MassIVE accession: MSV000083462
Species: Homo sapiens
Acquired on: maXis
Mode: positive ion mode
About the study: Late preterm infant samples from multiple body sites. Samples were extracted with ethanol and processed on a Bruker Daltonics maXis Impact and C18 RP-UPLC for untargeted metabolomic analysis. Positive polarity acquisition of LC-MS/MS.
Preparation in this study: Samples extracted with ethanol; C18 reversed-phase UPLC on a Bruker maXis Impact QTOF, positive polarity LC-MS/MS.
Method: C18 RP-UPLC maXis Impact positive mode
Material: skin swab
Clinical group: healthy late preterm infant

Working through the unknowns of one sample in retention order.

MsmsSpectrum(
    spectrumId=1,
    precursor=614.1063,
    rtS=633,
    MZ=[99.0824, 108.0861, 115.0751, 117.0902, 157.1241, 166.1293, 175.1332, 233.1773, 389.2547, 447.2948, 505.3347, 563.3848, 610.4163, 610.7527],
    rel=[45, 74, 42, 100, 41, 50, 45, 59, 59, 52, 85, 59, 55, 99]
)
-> Fragments with one fitting formula: 99.0824 C6H11O+.

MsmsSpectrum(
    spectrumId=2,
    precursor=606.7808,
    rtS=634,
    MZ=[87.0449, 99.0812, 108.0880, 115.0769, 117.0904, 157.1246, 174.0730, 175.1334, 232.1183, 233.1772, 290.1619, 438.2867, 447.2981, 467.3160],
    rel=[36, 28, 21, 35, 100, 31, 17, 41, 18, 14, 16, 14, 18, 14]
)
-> Fragments with one fitting formula: 87.0449 C4H7O2+.

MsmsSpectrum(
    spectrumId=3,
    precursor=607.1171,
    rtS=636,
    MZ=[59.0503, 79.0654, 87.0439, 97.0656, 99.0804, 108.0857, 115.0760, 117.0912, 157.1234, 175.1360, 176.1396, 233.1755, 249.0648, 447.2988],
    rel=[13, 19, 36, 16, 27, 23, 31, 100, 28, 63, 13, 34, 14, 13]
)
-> Fragments with one fitting formula: 87.0439 C4H7O2+, 59.0503 C3H7O+.

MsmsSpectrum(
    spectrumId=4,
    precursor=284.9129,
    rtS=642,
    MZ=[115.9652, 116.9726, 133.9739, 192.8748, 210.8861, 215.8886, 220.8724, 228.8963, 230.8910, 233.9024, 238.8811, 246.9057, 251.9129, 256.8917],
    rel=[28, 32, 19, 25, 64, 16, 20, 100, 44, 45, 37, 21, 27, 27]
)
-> Reads as inorganic or metal-containing ion.

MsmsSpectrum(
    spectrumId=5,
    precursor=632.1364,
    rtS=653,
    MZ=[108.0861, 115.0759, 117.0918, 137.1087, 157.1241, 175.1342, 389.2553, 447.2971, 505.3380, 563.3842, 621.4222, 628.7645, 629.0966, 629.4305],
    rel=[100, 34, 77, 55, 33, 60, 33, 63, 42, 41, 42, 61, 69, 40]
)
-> Fragments with one fitting formula: 137.1087 C8H13N2+.

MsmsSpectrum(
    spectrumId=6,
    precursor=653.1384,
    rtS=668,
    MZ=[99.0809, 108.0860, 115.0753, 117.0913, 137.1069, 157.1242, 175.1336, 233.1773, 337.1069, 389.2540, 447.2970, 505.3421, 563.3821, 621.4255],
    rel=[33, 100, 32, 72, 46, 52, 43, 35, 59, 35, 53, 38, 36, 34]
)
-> Fragments with one fitting formula: 157.1242 C9H17O2+.

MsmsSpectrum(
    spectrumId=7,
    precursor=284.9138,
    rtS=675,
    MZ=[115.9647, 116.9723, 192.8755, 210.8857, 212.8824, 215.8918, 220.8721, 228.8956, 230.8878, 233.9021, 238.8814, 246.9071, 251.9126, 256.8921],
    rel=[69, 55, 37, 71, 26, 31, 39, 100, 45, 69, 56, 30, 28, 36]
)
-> Reads as inorganic or metal-containing ion.

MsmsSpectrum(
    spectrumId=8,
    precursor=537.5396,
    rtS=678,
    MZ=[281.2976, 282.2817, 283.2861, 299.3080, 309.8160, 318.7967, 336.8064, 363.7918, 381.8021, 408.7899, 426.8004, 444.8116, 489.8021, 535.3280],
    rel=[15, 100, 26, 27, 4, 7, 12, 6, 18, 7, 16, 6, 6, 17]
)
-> Tentatively N-[2-(hexadecanoylamino)ethyl]hexadecanamide, CCCCCCCCCCCCCCCC(=O)NCCNC(=O)CCCCCCCCCCCCCCC or a related isomer (C34H68N2O2, [M+H]+). Class: Fatty Acyls.
Peak assignments: m/z 299.3080 C18H39N2O+; m/z 282.2817 C18H36NO+; m/z 281.2976 C18H37N2+
Structure candidates for C34H68N2O2 [M+H]+, most likely first: 0.66 N-[2-(hexadecanoylamino)ethyl]hexadecanamide, CCCCCCCCCCCCCCCC(=O)NCCNC(=O)CCCCCCCCCCCCCCC; 0.34 other
